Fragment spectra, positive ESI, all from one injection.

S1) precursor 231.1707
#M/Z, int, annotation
55.055, 4, C4H7+
72.081, 100, C4H10N+
73.084, 4, 
74.060, 2, 
86.097, 53, C5H12N+
87.100, 4, 
116.071, 1, 
118.087, 1, 
132.102, 10, C6H14NO2+
185.165, 4, 
231.171, 7, C11H23N2O3+ (precursor)
Likely formula C11H22N2O3 ([M+H]+, ion C11H23N2O3+). Estimated probability 0.97. Retention 59 s.
Possible structures for C11H22N2O3 [M+H]+ (probability): 13% Valylleucine, CC(C)CC(NC(=O)C(N)C(C)C)C(=O)O; 9% ValylIsoleucine, CCC(C)C(NC(=O)C(N)C(C)C)C(=O)O; 78% something else

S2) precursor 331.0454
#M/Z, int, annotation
61.011, 31, C2H5S+
70.066, 22, C4H8N+
72.081, 30, C4H10N+
86.097, 100, C5H12N+
88.022, 94, C3H6NS+
89.071, 17, C3H9N2O+
116.071, 5, C5H10NO2+
126.022, 6, C2H8NO3S+
130.033, 74, C5H8NOS+
132.102, 8, C6H14NO2+
143.118, 5, C7H15N2O+
158.027, 48, C6H8NO2S+
178.036, 6, C6H12NOS2+
183.077, 10, 
185.166, 30, 
187.108, 6, 
199.181, 15, 
200.104, 13, 
206.031, 9, C7H12NO2S2+
213.160, 9, 
217.119, 17, 
241.032, 12, C6H13N2O4S2+
Tentatively CSCSCC(NC(C)=O)C(=O)NCCS(=O)(=O)O (C9H18N2O5S3, [M+H]+). Class: Carboxylic acids and derivatives. Estimated probability 0.50. Retention 61 s.
Possible structures for C9H18N2O5S3 [M+H]+ (probability): 50% CSCSCC(NC(C)=O)C(=O)NCCS(=O)(=O)O; 50% something else

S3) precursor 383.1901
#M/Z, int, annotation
70.066, 38, C4H8N+
72.081, 8, C4H10N+
74.060, 6, C3H8NO+
84.045, 4, C4H6NO+
86.097, 13, C5H12N+
110.072, 16, C5H8N3+
116.071, 8, C5H10NO2+
120.081, 7, C8H10N+
136.076, 12, C8H10NO+
141.103, 5, C7H13N2O+
156.077, 8, C6H10N3O2+
175.120, 7, C6H15N4O2+
215.139, 29, C10H19N2O3+
216.142, 5, 
237.124, 9, C12H17N2O3+
239.037, 5, 
270.107, 9, C9H17N3NaO5+
273.065, 4, 
282.143, 18, C11H21N3NaO4+
339.164, 81, C13H24N4NaO5+
340.168, 16, 
383.191, 100, C15H28N4NaO6+ (precursor)
Likely formula C15H28N4O6 ([M+Na]+, ion C15H28N4NaO6+). Estimated probability 0.89. Retention 55 s.

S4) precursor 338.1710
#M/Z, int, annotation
55.055, 6, C4H7+
70.066, 10, C4H8N+
72.081, 100, C4H10N+
84.081, 9, C5H10N+
86.097, 14, C5H12N+
101.071, 6, C4H9N2O+
110.072, 5, C5H8N3+
120.081, 52, C8H10N+
121.085, 6, 
127.051, 21, C5H7N2O2+
129.103, 76, C6H13N2O+
136.076, 38, C8H10NO+
145.061, 7, C5H9N2O3+
157.097, 22, C7H13N2O2+
165.055, 25, C9H9O3+
166.087, 29, C9H12NO2+
173.056, 6, C6H9N2O4+
182.082, 49, C9H12NO3+
193.098, 9, C10H13N2O2+
221.129, 6, C12H17N2O2+
239.103, 18, C11H15N2O4+
338.170, 5, C16H24N3O5+ (precursor)
Tentatively Val-Gly-Tyr, CC(C)C(N)C(=O)NCC(=O)NC(Cc1ccc(O)cc1)C(=O)O or a related isomer (C16H23N3O5, [M+H]+). Estimated probability 0.52. Retention 75 s.
Possible structures for C16H23N3O5 [M+H]+ (probability): 34% Val-Gly-Tyr, CC(C)C(N)C(=O)NCC(=O)NC(Cc1ccc(O)cc1)C(=O)O; 8% Gly-Val-Tyr, CC(C)C(NC(=O)CN)C(=O)NC(Cc1ccc(O)cc1)C(=O)O; 58% something else

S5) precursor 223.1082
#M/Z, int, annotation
70.065, 2, 
72.081, 3, 
72.937, 4, 
84.081, 3, 
86.097, 5, C5H12N+
113.964, 9, 
120.081, 100, C8H10N+
121.084, 10, 
129.103, 2, 
131.050, 2, 
131.975, 4, 
141.959, 11, 
146.064, 5, 
155.975, 6, 
159.969, 11, 
166.087, 57, C9H12NO2+
167.090, 6, 
177.103, 19, C10H13N2O+
177.957, 4, 
178.106, 2, 
200.973, 5, 
223.108, 4, C11H15N2O3+ (precursor)
[M+H]+ of C11H14N2O3; probably Glycyl-phenylalanine, NCC(=O)NC(Cc1ccccc1)C(=O)O or a near isomer. Class: Carboxylic acids and derivatives. Estimated probability 0.89. Retention 58 s.
Possible structures for C11H14N2O3 [M+H]+ (probability): 89% Glycyl-phenylalanine, NCC(=O)NC(Cc1ccccc1)C(=O)O; 11% something else

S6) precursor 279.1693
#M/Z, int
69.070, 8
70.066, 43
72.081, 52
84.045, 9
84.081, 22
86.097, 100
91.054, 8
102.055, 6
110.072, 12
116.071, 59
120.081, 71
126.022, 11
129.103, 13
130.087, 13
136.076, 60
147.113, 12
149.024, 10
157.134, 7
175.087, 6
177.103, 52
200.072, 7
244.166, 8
Low-mass fragments fit 157.134 C8H17N2O+, 147.113 C6H15N2O2+, 136.076 C8H10NO+, 130.087 C6H12NO2+, 129.103 C6H13N2O+, 120.081 C8H10N+, 116.071 C5H10NO2+, 102.055 C4H8NO2+, 91.054 C7H7+, 86.097 C5H12N+, 84.081 C5H10N+, 84.045 C4H6NO+, 72.081 C4H10N+, 70.066 C4H8N+, 69.070 C5H9+. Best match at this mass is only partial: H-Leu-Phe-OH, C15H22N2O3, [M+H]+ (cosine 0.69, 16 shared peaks). Retention 56 s.

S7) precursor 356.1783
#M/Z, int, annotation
70.066, 100, C4H8N+
72.081, 18, C4H10N+
84.081, 7, C5H10N+
86.097, 42, C5H12N+
110.072, 13, C5H8N3+
116.071, 7, C5H10NO2+
129.103, 9, C6H13N2O+
132.102, 16, C6H14NO2+
133.061, 7, C4H9N2O3+
155.082, 7, C7H11N2O2+
169.097, 9, C8H13N2O2+
181.098, 9, C9H13N2O2+
187.108, 12, C8H15N2O3+
199.070, 20, C6H12N2NaO4+
209.093, 9, 
213.088, 8, C9H13N2O4+
230.114, 36, C9H16N3O4+
243.096, 29, C8H16N2NaO5+
245.113, 9, C10H17N2O5+
312.153, 20, C12H23N3NaO5+
339.204, 8, 
356.180, 56, C14H27N3NaO6+ (precursor)
Likely formula C14H27N3O6 ([M+Na]+, ion C14H27N3NaO6+). Estimated probability 0.87. Retention 70 s.

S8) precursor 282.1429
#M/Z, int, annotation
56.050, 5, C3H6N+
69.070, 10, C5H9+
70.066, 43, C4H8N+
72.081, 82, C4H10N+
74.060, 13, C3H8NO+
84.045, 12, C4H6NO+
84.081, 35, C5H10N+
86.097, 33, C5H12N+
110.072, 38, C5H8N3+
120.081, 100, C8H10N+
121.085, 11, 
127.087, 8, C6H11N2O+
129.103, 19, C6H13N2O+
130.087, 16, C6H12NO2+
136.062, 9, 
136.076, 24, C8H10NO+
147.113, 9, C6H15N2O2+
156.077, 12, C6H10N3O2+
169.059, 45, C5H10N2NaO3+
182.082, 5, C9H12NO3+
214.039, 9, 
282.143, 85, C11H21N3NaO4+ (precursor)
Likely formula C11H21N3O4 ([M+Na]+, ion C11H21N3NaO4+). Estimated probability 0.76. Retention 56 s.

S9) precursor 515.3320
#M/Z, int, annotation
60.056, 6, 
70.065, 18, C4H8N+
72.081, 12, C4H10N+
86.097, 100, C5H12N+
87.100, 6, 
112.087, 7, C5H10N3+
115.087, 8, C5H11N2O+
116.071, 21, C5H10NO2+
131.118, 26, C6H15N2O+
142.098, 11, C6H12N3O+
158.093, 23, C6H12N3O2+
175.119, 43, C6H15N4O2+
182.129, 6, C9H16N3O+
183.114, 8, C9H15N2O2+
200.140, 6, C9H18N3O2+
208.097, 5, C11H14NO3+
225.124, 10, C11H17N2O3+
229.155, 7, C11H21N2O3+
242.150, 25, C11H20N3O3+
257.161, 14, C11H21N4O3+
274.188, 5, C11H24N5O3+
515.332, 77, C22H43N8O6+ (precursor)
Likely formula C22H42N8O6 ([M+H]+, ion C22H43N8O6+). Estimated probability 0.70. Retention 63 s.

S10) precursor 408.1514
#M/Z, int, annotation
60.045, 11, C2H6NO+
70.065, 28, C4H8N+
72.081, 24, C4H10N+
84.081, 10, C5H10N+
86.097, 31, C5H12N+
120.081, 16, C8H10N+
136.076, 34, C8H10NO+
146.060, 15, C9H8NO+
150.055, 13, C8H8NO2+
151.039, 36, C8H7O3+
178.050, 25, C9H8NO3+
179.034, 80, C9H7O4+
180.038, 9, 
182.045, 14, C8H8NO4+
182.082, 9, C9H12NO3+
188.071, 100, C11H10NO2+
196.061, 14, C9H10NO4+
205.098, 26, 
238.071, 13, 
249.160, 15, 
358.113, 13, C15H20NO9+
387.003, 11, 
Likely formula C16H25NO11 ([M+H]+, ion C16H26NO11+). Class: Organooxygen compounds. Estimated probability 0.90. Retention 64 s.
Possible structures for C16H25NO11 [M+H]+ (probability): 6% COC1(C(=O)O)CC(O)C(NC(C)=O)C(C(OC(C)=O)C(O)COC(C)=O)O1 (in silico); 3% COC1(C(=O)O)CC(OC(C)=O)C(NC(C)=O)C(C(O)C(O)COC(C)=O)O1; 3% COC(COC(C)=O)C(OC(C)=O)C1OC(O)(C(=O)O)CC(O)C1NC(C)=O (in silico); 88% something else

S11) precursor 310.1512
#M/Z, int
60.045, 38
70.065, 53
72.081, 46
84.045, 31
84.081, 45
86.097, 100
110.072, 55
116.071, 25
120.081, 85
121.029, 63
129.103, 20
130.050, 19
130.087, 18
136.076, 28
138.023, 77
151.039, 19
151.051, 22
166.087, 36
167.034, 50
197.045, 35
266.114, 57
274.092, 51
Mass differences fit C6H12O6 to 130.087. Low-mass fragments fit 136.076 C8H10NO+, 130.087 C6H12NO2+, 130.050 C5H8NO3+, 129.103 C6H13N2O+, 120.081 C8H10N+, 116.071 C5H10NO2+, 110.072 C5H8N3+, 86.097 C5H12N+, 84.081 C5H10N+, 84.045 C4H6NO+, 72.081 C4H10N+, 70.065 C4H8N+, 60.045 C2H6NO+. Retention 81 s.

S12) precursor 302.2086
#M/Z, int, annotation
70.065, 5, C4H8N+
72.081, 71, C4H10N+
74.060, 7, C3H8NO+
84.081, 5, C5H10N+
86.097, 100, C5H12N+
87.100, 5, 
100.076, 5, C5H10NO+
102.092, 20, C5H12NO+
110.072, 3, 
116.071, 4, 
123.117, 6, C9H15+
132.102, 6, C6H14NO2+
145.098, 12, C6H13N2O2+
159.113, 32, C7H15N2O2+
173.093, 9, C7H13N2O3+
185.166, 58, C10H21N2O+
186.169, 8, 
187.108, 9, C8H15N2O3+
203.140, 12, C9H19N2O3+
213.160, 20, C11H21N2O2+
217.134, 5, C13H17N2O+
245.129, 15, 
Tentatively Val-Ala-Ile, CCC(C)C(NC(=O)C(C)NC(=O)C(N)C(C)C)C(=O)O or a related isomer (C14H27N3O4, [M+H]+). Class: Polypeptides. Estimated probability 0.51. Retention 58 s.

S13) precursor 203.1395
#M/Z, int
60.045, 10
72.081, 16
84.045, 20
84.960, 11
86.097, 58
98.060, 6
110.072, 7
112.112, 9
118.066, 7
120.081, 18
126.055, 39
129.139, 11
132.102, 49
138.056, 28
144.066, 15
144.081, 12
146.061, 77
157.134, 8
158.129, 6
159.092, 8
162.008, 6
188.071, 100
Likely formula C9H18N2O3 ([M+H]+, ion C9H19N2O3+). Much of the strong signal is not assigned to this ion. Retention 58 s.

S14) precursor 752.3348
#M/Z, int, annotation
60.045, 25, C2H6NO+
70.065, 13, C4H8N+
84.045, 31, C4H6NO+
86.097, 71, C5H12N+
102.055, 100, C4H8NO2+
129.066, 15, C5H9N2O2+
147.077, 24, C5H11N2O3+
157.061, 40, C6H9N2O3+
173.129, 28, C8H17N2O2+
175.072, 24, C6H11N2O4+
189.088, 11, C7H13N2O4+
199.072, 40, C8H11N2O4+
201.124, 14, C9H17N2O3+
217.082, 31, C8H13N2O5+
223.072, 9, C10H11N2O4+
241.082, 28, C10H13N2O5+
259.093, 28, C10H15N2O6+
286.103, 37, C11H16N3O6+
310.104, 21, C13H16N3O6+
328.114, 22, 
346.124, 17, 
433.157, 12, 
Best ion formula, uncertain: C29H50N7O16+. Estimated probability 0.62. Retention 80 s.

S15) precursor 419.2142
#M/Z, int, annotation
60.045, 18, C2H6NO+
70.066, 71, C4H8N+
72.081, 62, C4H10N+
74.060, 47, C3H8NO+
84.044, 19, C4H6NO+
86.097, 100, C5H12N+
102.055, 49, C4H8NO2+
120.081, 17, C8H10N+
132.102, 48, C6H14NO2+
173.093, 35, C7H13N2O3+
173.129, 42, C8H17N2O2+
175.120, 63, C6H15N4O2+
187.145, 27, C9H19N2O2+
189.088, 19, C7H13N2O4+
201.088, 27, C8H13N2O4+
201.124, 25, C9H17N2O3+
203.140, 18, C9H19N2O3+
215.139, 24, C10H19N2O3+
217.082, 28, C8H13N2O5+
219.134, 56, C9H19N2O4+
233.150, 23, C10H21N2O4+
288.120, 19, C11H18N3O6+
Likely formula C17H30N4O8 ([M+H]+, ion C17H31N4O8+). Estimated probability 0.86. Retention 80 s.

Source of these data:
Species: Mus musculus
Instrument: Q Exactive
This injection: material: feces
Title: ApoE hypoxia additional mice for 3D mouse manuscript
Tags: bile acids, murine
Accession: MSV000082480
